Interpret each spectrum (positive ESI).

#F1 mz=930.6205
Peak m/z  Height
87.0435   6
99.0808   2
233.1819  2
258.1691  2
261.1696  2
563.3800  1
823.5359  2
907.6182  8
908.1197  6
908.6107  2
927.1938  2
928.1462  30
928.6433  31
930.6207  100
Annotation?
Small ions: 99.0808 C6H11O+, 87.0435 C4H7O2+. No formula scored well. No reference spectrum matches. Observed at 580 s.

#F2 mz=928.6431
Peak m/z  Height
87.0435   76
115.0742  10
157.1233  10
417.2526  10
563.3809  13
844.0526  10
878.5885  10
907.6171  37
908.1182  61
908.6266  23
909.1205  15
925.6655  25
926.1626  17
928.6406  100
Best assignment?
Small ions: 87.0435 C4H7O2+. No formula scored well. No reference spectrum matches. Observed at 580 s.

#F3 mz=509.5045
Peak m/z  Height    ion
99.1012   4
226.2211  9
243.2408  4
253.2624  6
254.2489  80        C16H32NO+
255.2538  18
271.2758  16
281.2941  8         C18H37N2+
282.2802  67        C18H36NO+
283.2831  18
299.3102  15
310.3076  5
507.3317  8
509.5049  100       C32H65N2O2+ (precursor)
Annotation?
Tentatively N-[2-(tetradecanoylamino)ethyl]hexadecanamide, CCCCCCCCCCCCCCCC(=O)NCCNC(=O)CCCCCCCCCCCCC or a related isomer (C32H64N2O2, [M+H]+). This scan alone may not settle the call. Confidence 0.62. Observed at 581 s.
Possible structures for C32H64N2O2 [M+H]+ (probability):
- N-[2-(tetradecanoylamino)ethyl]hexadecanamide, CCCCCCCCCCCCCCCC(=O)NCCNC(=O)CCCCCCCCCCCCC 62%
- none of these 38%

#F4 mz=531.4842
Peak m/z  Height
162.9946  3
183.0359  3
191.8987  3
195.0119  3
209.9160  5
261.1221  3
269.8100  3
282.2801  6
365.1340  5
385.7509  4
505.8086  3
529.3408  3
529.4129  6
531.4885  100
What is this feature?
Ion formula probably C32H64N2NaO2+. Another ion of the same compound would help confirm this. Observed at 582 s.

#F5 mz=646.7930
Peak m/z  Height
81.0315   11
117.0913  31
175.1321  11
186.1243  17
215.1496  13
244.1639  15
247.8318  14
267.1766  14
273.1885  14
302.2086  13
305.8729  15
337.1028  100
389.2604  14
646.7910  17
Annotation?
Small ions: 117.0913 C6H13O2+. No formula scored well. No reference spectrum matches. Observed at 583 s.

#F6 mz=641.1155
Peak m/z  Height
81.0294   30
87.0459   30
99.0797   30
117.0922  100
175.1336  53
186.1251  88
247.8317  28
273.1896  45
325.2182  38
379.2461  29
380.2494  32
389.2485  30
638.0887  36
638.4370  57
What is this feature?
Ion formula probably C30H25O16+. This scan alone may not settle the call. Some main peaks are unassigned, so the spectrum may be mixed. Observed at 583 s.

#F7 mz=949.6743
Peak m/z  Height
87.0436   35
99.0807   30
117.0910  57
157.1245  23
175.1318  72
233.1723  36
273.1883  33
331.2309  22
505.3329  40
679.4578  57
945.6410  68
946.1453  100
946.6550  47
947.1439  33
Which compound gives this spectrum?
Small ions: 117.0910 C6H13O2+, 99.0807 C6H11O+, 87.0436 C4H7O2+. No formula scored well. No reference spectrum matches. Observed at 583 s.

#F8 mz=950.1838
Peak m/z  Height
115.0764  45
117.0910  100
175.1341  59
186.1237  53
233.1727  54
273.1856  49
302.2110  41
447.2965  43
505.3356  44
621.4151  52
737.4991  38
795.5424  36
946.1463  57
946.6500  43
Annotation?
Small ions: 117.0910 C6H13O2+. No formula scored well. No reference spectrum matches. Observed at 585 s.

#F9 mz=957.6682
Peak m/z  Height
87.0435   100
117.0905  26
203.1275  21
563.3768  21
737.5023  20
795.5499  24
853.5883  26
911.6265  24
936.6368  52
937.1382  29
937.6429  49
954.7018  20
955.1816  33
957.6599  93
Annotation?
Precursor loses C2H6O to 911.6265. Small ions: 87.0435 C4H7O2+. No formula scored well. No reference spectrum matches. Observed at 591 s.

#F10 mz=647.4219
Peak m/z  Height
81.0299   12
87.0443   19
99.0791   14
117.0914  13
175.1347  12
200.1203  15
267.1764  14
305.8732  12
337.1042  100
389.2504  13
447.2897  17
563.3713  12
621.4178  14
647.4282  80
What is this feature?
Small ions: 117.0914 C6H13O2+, 87.0443 C4H7O2+. No formula scored well. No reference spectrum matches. Observed at 591 s.

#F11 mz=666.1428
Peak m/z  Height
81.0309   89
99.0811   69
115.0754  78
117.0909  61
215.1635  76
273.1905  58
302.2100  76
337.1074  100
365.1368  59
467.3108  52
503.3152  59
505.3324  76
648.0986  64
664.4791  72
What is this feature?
Likely inorganic or metal-containing ion. This scan alone may not settle the call. Confidence 0.70. Observed at 593 s.

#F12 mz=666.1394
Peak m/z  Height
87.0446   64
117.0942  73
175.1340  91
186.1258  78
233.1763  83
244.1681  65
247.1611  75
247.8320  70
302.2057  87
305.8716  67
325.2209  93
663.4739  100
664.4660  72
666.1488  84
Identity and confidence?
Likely inorganic or metal-containing ion. This scan alone may not settle the call. Confidence 0.78. Observed at 594 s.

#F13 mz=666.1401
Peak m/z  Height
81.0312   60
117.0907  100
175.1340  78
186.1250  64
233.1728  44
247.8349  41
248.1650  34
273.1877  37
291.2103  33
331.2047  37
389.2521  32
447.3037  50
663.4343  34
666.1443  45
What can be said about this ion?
Likely inorganic or metal-containing ion. This scan alone may not settle the call. Confidence 0.78. Observed at 595 s.

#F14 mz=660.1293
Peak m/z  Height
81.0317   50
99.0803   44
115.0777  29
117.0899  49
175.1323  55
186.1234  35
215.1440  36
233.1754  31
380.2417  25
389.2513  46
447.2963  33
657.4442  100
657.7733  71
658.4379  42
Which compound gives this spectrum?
Small ions: 99.0803 C6H11O+. No formula scored well. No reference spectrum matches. Observed at 597 s.

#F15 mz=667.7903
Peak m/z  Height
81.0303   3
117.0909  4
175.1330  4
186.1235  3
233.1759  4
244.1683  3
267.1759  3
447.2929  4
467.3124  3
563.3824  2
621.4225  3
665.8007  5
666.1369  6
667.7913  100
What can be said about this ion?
Likely inorganic or metal-containing ion. This scan alone may not settle the call. Confidence 0.78. Observed at 598 s.

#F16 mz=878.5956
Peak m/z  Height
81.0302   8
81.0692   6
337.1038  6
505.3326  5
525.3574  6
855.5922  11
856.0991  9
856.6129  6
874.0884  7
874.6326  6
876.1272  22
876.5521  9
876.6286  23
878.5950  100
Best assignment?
Small ions: 81.0692 C6H9+. No formula scored well. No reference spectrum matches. Observed at 598 s.

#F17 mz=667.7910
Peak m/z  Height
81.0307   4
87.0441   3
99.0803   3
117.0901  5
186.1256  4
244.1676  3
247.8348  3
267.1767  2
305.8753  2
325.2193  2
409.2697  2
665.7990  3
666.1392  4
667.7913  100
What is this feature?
Likely inorganic or metal-containing ion. This scan alone may not settle the call. Confidence 0.78. Observed at 600 s.

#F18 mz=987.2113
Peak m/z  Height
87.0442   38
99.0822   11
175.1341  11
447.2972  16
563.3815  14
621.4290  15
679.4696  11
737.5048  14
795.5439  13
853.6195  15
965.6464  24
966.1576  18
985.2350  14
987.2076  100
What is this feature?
Small ions: 87.0442 C4H7O2+. No formula scored well. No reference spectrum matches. Observed at 600 s.

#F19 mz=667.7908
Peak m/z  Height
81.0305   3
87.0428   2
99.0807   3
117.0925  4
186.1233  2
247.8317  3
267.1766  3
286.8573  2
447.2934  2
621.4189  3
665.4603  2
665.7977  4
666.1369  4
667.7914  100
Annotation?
Likely inorganic or metal-containing ion. This scan alone may not settle the call. Confidence 0.78. Observed at 601 s.

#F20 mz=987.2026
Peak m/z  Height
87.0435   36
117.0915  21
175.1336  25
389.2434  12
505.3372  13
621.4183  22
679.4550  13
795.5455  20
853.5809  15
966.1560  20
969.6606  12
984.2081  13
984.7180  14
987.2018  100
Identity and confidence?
Small ions: 117.0915 C6H13O2+, 87.0435 C4H7O2+. No formula scored well. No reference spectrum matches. Observed at 601 s.

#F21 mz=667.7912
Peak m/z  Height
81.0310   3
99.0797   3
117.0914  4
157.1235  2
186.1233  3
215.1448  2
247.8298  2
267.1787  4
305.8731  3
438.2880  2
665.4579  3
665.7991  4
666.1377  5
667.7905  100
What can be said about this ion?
Likely inorganic or metal-containing ion. This scan alone may not settle the call. Confidence 0.78. Observed at 602 s.

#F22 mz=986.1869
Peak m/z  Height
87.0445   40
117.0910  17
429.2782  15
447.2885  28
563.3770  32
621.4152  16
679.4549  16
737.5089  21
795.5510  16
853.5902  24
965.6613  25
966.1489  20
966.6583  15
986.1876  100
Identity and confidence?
Small ions: 117.0910 C6H13O2+, 87.0445 C4H7O2+. No formula scored well. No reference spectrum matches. Observed at 603 s.

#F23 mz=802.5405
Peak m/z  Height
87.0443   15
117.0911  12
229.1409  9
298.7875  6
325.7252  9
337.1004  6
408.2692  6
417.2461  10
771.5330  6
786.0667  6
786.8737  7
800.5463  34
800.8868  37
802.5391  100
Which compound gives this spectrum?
Small ions: 117.0911 C6H13O2+, 87.0443 C4H7O2+. No formula scored well. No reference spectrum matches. Observed at 603 s.

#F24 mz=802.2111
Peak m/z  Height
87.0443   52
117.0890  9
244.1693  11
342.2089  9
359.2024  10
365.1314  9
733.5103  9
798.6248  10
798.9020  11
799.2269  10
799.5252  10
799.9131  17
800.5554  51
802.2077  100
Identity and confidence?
Small ions: 87.0443 C4H7O2+. No formula scored well. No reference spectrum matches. Observed at 607 s.

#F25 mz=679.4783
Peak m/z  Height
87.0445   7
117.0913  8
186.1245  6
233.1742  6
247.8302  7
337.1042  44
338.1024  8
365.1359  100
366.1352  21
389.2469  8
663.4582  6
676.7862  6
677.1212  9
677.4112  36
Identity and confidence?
Small ions: 117.0913 C6H13O2+, 87.0445 C4H7O2+. No formula scored well. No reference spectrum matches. Observed at 612 s.

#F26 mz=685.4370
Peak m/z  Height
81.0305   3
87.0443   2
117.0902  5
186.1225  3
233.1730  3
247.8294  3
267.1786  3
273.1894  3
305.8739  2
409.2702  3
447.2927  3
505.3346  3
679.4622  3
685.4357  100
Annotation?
Ion formula probably C42H63NaO4P+. Another ion of the same compound would help confirm this. Observed at 615 s.

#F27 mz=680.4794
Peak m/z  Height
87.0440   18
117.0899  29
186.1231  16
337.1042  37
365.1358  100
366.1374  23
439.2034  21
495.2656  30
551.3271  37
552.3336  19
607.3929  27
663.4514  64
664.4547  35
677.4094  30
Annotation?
Ion formula probably C42H67NO4P+. Observed at 615 s.

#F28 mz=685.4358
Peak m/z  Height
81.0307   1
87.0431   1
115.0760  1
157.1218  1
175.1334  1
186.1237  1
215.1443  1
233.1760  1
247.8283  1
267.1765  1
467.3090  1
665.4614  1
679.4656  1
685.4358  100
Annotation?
Ion formula probably C42H63NaO4P+. Another ion of the same compound would help confirm this. Observed at 616 s.

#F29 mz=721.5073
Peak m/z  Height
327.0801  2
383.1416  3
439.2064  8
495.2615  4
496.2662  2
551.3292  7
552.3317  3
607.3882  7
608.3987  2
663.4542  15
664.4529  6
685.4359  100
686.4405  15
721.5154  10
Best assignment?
Ion formula probably C44H70N2O4P+. Another ion of the same compound would help confirm this. Some main peaks are unassigned, so the spectrum may be mixed. Observed at 616 s.

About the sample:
Organism: Homo sapiens
Acquired on: maXis
Sample: material: feces
Title: Danone fermentation study
Tags: fecal, fermentation, fermented foods
